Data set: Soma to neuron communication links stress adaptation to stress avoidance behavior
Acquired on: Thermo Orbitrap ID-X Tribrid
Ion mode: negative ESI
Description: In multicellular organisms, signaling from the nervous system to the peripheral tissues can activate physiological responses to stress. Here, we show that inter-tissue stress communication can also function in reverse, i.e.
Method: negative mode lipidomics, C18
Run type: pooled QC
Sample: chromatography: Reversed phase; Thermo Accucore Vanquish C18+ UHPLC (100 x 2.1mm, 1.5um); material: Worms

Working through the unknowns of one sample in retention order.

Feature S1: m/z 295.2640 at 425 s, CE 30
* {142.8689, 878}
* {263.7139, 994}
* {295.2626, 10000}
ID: Ion formula probably C19H35O2-. A better scan would help confirm this. The spectrum may be mixed.

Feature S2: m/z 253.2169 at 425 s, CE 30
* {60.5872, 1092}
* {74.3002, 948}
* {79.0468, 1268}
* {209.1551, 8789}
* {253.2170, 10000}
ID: C16H29O2-; most likely C16H30O2 as [M-H]-. No structure assigned. A better scan would help confirm this. The spectrum may be mixed.
Peak formulas, by exact mass: 209.1551 = C13H21O2- (C3H8 lost); 253.2170 = C16H29O2- (precursor)

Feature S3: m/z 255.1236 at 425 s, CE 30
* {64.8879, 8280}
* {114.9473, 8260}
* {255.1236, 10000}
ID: The ion is C13H19O5-. A better scan would help confirm this. The spectrum may be mixed.

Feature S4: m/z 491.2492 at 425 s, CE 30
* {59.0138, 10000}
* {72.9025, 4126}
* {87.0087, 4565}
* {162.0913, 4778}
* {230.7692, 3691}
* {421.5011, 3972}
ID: The ion is C23H39O11-. This ion alone may not settle the call. The spectrum may be mixed.

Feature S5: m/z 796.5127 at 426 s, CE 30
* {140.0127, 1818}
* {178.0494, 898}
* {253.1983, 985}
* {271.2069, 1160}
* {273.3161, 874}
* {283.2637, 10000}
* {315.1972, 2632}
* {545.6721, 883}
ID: C43H75NO10P-; most likely C43H76NO10P as [M-H]-. No structure assigned.
Peak formulas, by exact mass: 140.0127 = C2H7NO4P-; 271.2069 = C19H27O-; 283.2637 = C18H35O2-; 315.1972 = C20H27O3-

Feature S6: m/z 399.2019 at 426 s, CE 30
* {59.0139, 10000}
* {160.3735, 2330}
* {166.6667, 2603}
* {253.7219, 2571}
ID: The ion is C20H31O8-. A better scan would help confirm this. The spectrum may be mixed.
Peak formulas, by exact mass: 59.0139 = C2H3O2-

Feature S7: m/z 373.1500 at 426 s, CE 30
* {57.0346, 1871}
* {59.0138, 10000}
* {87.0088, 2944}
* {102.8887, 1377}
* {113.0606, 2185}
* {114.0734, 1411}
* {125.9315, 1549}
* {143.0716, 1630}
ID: The ion is C17H25O9-. A better scan would help confirm this. The spectrum may be mixed.
Peak formulas, by exact mass: 57.0346 = C3H5O-; 59.0138 = C2H3O2-; 87.0088 = C3H3O3-; 113.0606 = C6H9O2-; 143.0716 = C7H11O3-

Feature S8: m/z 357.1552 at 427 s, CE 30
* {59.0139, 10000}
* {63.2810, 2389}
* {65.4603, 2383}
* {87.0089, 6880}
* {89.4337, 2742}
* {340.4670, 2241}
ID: The ion is C17H25O8-. The spectrum may be mixed.
Peak formulas, by exact mass: 59.0139 = C2H3O2-; 87.0089 = C3H3O3-

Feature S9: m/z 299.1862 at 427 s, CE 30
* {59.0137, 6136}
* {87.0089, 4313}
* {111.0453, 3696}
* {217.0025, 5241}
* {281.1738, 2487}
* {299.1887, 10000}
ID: Ion formula probably C16H27O5-. The spectrum may be mixed.
Peak formulas, by exact mass: 59.0137 = C2H3O2-; 87.0089 = C3H3O3-; 111.0453 = C6H7O2-; 299.1887 = C16H27O5- (precursor)

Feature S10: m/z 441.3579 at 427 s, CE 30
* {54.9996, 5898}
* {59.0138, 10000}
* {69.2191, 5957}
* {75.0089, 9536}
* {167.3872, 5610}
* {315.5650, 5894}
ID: Ion formula probably C26H49O5-. A better scan would help confirm this. Some main peaks are unassigned, so the spectrum may be mixed. The spectrum may be mixed.

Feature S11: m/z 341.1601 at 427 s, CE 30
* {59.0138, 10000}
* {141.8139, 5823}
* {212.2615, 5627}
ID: The ion is C17H25O7-. A better scan would help confirm this. The spectrum may be mixed.

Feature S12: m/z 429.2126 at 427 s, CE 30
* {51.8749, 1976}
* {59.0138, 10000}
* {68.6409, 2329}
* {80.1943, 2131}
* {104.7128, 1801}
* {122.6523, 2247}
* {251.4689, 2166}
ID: Ion formula probably C21H33O9-. A better scan would help confirm this. The spectrum may be mixed.

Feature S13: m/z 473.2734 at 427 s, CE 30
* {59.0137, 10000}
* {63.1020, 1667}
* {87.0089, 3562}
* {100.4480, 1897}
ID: Ion formula probably C24H41O9-. This ion alone may not settle the call. The spectrum may be mixed.
Peak formulas, by exact mass: 59.0137 = C2H3O2-; 87.0089 = C3H3O3-

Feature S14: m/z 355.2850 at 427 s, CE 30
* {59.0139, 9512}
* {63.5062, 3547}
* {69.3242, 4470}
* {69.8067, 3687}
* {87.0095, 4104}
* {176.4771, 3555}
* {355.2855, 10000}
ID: The ion is C21H39O4-. The spectrum may be mixed.

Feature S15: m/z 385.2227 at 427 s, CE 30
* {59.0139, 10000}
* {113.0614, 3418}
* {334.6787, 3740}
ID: Ion formula probably C20H33O7-. The spectrum may be mixed.
Peak formulas, by exact mass: 59.0139 = C2H3O2-; 113.0614 = C6H9O2-

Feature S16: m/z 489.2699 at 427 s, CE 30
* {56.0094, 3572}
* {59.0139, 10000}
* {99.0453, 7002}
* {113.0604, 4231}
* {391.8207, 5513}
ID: Ion formula probably C24H41O10-. A better scan would help confirm this. The spectrum may be mixed.
Peak formulas, by exact mass: 59.0139 = C2H3O2-; 99.0453 = C5H7O2-; 113.0604 = C6H9O2-

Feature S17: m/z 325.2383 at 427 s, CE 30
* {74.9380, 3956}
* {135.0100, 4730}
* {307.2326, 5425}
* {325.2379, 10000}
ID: The ion is C19H33O4-. A better scan would help confirm this. The spectrum may be mixed.

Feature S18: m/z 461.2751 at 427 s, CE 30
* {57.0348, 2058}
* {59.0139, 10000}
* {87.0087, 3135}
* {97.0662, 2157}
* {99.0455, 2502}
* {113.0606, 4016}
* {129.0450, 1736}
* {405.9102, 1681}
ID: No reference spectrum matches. Ranked ion formulas (unconfirmed): C23H41O9- (score 0.92, explains 81%). If C23H41O9-: main product ions: 113.0606 C6H9O2-, 99.0455 C5H7O2-, 97.0662 C6H9O-, 87.0087 C3H3O3-, 59.0139 C2H3O2-, 57.0348 C3H5O-. The spectrum may be mixed.

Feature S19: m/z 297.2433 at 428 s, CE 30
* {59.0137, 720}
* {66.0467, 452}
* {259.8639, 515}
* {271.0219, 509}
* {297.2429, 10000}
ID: Ion formula probably C18H33O3-. The spectrum may be mixed.
Peak formulas, by exact mass: 59.0137 = C2H3O2-; 297.2429 = C18H33O3- (precursor)

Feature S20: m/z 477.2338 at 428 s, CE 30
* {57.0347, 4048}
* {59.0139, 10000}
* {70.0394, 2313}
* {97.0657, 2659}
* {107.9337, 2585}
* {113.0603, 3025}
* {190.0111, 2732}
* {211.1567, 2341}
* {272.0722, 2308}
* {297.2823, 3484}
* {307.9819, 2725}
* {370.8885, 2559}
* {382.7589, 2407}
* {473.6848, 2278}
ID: The ion is C22H37O11-. A better scan would help confirm this. The spectrum may be mixed.

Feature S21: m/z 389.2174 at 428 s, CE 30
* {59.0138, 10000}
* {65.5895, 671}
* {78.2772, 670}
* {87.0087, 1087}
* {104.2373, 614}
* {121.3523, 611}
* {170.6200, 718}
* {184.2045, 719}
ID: Ion formula probably C19H33O8-. The spectrum may be mixed.
Peak formulas, by exact mass: 59.0138 = C2H3O2-; 87.0087 = C3H3O3-

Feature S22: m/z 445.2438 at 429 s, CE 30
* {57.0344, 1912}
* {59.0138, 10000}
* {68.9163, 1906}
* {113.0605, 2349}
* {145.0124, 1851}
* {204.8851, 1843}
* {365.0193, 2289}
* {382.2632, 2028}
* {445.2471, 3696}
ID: Ion formula probably C22H37O9-. A better scan would help confirm this. The spectrum may be mixed.
Peak formulas, by exact mass: 57.0344 = C3H5O-; 59.0138 = C2H3O2-; 113.0605 = C6H9O2-; 445.2471 = C22H37O9- (precursor)
